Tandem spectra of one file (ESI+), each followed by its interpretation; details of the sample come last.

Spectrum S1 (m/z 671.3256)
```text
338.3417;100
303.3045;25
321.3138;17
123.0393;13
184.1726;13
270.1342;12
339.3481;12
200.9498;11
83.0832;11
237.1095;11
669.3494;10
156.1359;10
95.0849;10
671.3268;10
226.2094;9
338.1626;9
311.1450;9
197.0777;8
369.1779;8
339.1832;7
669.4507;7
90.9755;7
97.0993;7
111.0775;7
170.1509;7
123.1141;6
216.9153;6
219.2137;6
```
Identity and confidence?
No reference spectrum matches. Formula: undetermined. Fragments with one fitting formula: 97.0993 C7H13+, 83.0832 C6H11+. RT 9.9 min.

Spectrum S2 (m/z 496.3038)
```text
184.0701;100 "C5H15NO4P+"
259.0920;24
124.9982;13 "C2H6O4P+"
175.0702;11
323.0940;9
166.0607;7 "C5H13NO3P+"
297.1086;7 "C11H22O7P+"
185.0729;7
148.1152;6
265.0838;6
104.1058;6 "C5H14NO+"
219.0677;6
244.1077;6
201.0533;6 "C12H9O3+"
345.1436;5
166.0813;5
146.0595;5 "C9H8NO+"
188.0721;5
260.0932;5
371.1526;5
392.1522;5
86.0962;5 "C5H12N+"
347.1279;4
```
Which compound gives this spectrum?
Probably PC 15:0, C23H46NO8P, as [M+H]+. Confidence 0.88. RT 4.3 min.

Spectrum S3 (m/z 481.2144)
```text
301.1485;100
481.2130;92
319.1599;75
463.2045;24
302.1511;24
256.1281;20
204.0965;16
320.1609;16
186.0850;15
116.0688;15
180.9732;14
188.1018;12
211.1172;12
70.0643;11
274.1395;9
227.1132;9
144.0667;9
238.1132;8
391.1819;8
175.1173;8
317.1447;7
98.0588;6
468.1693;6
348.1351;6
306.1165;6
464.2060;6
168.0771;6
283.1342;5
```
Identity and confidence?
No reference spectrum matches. Formula candidates: C23H33N2O9+ (95% of fragment height). Neutral losses: C6H10O5 to 319.1599, C6H12O6 to 301.1485. Fragments with one fitting formula: 116.0688 C5H10NO2+, 70.0643 C4H8N+. RT 0.3 min.

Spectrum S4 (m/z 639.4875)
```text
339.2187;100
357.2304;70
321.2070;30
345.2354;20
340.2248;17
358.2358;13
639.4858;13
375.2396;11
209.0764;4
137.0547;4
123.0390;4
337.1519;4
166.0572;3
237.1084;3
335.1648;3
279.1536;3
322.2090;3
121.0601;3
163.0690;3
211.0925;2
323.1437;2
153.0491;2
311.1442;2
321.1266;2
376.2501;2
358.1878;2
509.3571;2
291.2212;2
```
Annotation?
Tentative composition C36H67N2O7+. This spectrum alone may not be enough to confirm it. Confidence 0.68. RT 7.6 min.
Candidates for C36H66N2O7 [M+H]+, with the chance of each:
CC(C)CCCCCCCC=CCCC(=O)OC(CCCCCCCCCCC(C)C)CC(=O)NCC(=O)NC(CO)C(=O)O (19%)
CCCCCC=CCCCCCCCC(=O)OC(CCCCCCCC)CCCCCCC(=O)NCC(=O)NC(CO)C(=O)O (7%)
something else (74%)

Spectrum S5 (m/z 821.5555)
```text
821.5554;100
356.2617;7
453.3011;6 "C22H45O9+"
389.2291;5
393.2813;5 "C20H41O7+"
```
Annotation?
[M+Na]+ of C48H78O9; a weak lead is CC(CCC(=O)OC1CCC2(C)C(C1)CC(O)C1C2CC(O)C2(C)C(C(C)CCC(=O)O)CCC12)C1CCC2C3C(O)CC4CC(O)CCC4(C)C3CC(O)C12C or something close to it. Another ion of the same compound would help confirm this. Confidence 0.50. RT 7.0 min.

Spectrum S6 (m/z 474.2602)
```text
222.1108;100 "C12H16NO3+ (piece *CCCNC(=O)CCc1ccc(O)c(O)c1)"
474.2572;33 "C25H36N3O6+ (precursor)"
223.1141;16
165.0528;12 "C9H9O3+ (piece *C(=O)CCc1ccc(O)c(O)c1)"
236.1266;12 "C13H18NO3+ (piece *CCCCNC(=O)CCc1ccc(O)c(O)c1)"
123.0418;11 "C7H7O2+ (piece *Cc1ccc(O)c(O)c1)"
293.1844;7
457.2364;4
72.0790;4
164.0686;4
224.1156;3
310.2071;3
311.0710;3
70.0640;3
412.1841;3
267.1192;2
456.2577;2
217.0790;2
201.1178;2
276.9698;2
139.0508;2
430.0923;2
```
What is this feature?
Likely Di-dihydrocaffeoyl spermidine, O=C(CCc1ccc(O)c(O)c1)NCCCCNCCCNC(=O)CCc1ccc(O)c(O)c1 (C25H35N3O6, [M+H]+). Class: Phenols. Confidence 0.79. RT 3.2 min.
Candidates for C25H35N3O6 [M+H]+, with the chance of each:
Di-dihydrocaffeoyl spermidine, O=C(CCc1ccc(O)c(O)c1)NCCCCNCCCNC(=O)CCc1ccc(O)c(O)c1 (79%)
NCCCCN(CCCNC(=O)CCc1ccc(O)c(O)c1)C(=O)CCc1ccc(O)c(O)c1 (6%)
NCCCNCCCCN(C(=O)CCc1ccc(O)c(O)c1)C(=O)CCc1ccc(O)c(O)c1 (3%)
NCCCN(CCCCNC(=O)CCc1ccc(O)c(O)c1)C(=O)CCc1ccc(O)c(O)c1 (3%)
something else (9%)

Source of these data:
Sample origin: Homo sapiens
Instrument: maXis
Material: feces
Clinical group: ulcerative colitis
Title: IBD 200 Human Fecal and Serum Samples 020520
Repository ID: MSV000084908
